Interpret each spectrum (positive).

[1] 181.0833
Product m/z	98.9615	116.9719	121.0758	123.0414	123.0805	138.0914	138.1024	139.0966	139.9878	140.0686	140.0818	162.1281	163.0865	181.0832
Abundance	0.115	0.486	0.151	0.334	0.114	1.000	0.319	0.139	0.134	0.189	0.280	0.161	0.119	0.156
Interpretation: Tentative composition C8H14NaO3+. Possibly formed in the source. Some main peaks are unassigned, so the spectrum may be mixed. It comes off at 11.8 min.

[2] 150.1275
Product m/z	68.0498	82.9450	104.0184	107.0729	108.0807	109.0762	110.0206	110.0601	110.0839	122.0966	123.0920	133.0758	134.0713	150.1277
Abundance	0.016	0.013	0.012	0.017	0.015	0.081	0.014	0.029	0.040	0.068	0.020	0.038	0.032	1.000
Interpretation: Ion formula C10H16N+; adduct and structure open. It comes off at 11.8 min.

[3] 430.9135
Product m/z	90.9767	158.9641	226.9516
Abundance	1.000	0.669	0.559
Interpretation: Probably not a sample metabolite as such: salt cluster ion, C6H6O12Na7+. It comes off at 11.8 min.

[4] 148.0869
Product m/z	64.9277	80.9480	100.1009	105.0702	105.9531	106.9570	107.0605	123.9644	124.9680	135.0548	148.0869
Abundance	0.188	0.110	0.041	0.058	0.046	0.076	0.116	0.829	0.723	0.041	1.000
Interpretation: Tentative composition C8H10N3+. Some main peaks are unassigned, so the spectrum may be mixed. It comes off at 11.8 min.

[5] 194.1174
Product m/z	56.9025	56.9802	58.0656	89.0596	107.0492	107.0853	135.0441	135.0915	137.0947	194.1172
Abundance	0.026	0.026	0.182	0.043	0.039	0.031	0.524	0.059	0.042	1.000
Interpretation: [M]+ of C11H16NO2; best candidate, uncertain: (4-carboxyphenyl)methyl-trimethylazanium, C[N+](C)(C)Cc1ccc(C(=O)O)cc1. It comes off at 11.8 min.
Structure candidates for C11H16NO2 [M]+, most likely first: (4-carboxyphenyl)methyl-trimethylazanium, C[N+](C)(C)Cc1ccc(C(=O)O)cc1 0.56 | (3-carboxyphenyl)methyl-trimethylazanium, C[N+](C)(C)Cc1cccc(C(=O)O)c1 0.06 | none of these 0.38
Assigned peaks: 58.0656 = C3H8N+ (loss of C8H8O2) | 107.0492 = C7H7O+ (loss of C4H9NO) | 107.0853 = C8H11+ (loss of C3H5NO2) | 135.0441 = C8H7O2+ (loss of C3H9N) | 194.1172 = precursor

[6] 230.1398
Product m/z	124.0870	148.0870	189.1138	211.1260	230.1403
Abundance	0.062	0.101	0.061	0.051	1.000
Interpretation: Ion formula C12H16N5+; adduct and structure open. This scan alone may not settle the call. It comes off at 11.8 min.
Assigned peaks: 124.0870 = C6H10N3+ (loss of C6H6N2) | 148.0870 = C8H10N3+ (loss of C4H6N2) | 189.1138 = C10H13N4+ (loss of C2H3N) | 230.1403 = precursor

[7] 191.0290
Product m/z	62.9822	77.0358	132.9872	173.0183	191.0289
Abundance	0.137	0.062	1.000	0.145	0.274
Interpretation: Reads as inorganic or metal-containing ion. It comes off at 11.7 min.

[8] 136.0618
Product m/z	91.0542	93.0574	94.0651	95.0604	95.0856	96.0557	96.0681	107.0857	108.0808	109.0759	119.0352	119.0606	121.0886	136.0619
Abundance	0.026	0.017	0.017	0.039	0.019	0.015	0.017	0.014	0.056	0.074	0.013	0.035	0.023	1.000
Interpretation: Ion formula C5H6N5+; adduct and structure open. It comes off at 11.8 min.

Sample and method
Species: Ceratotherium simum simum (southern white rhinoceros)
Acquired on: Q Exactive
Study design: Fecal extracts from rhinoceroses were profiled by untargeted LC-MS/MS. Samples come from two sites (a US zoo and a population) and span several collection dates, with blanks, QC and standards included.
Latitude and longitude as deposited: 32.88 N, 117.23 W
Material: feces
Health: healthy
Method: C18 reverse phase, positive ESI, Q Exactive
Extract: methanol-water (1:1)
Setting: zoo
Sex: female
Study: SD Zoo - Rhino fecal samples 2019
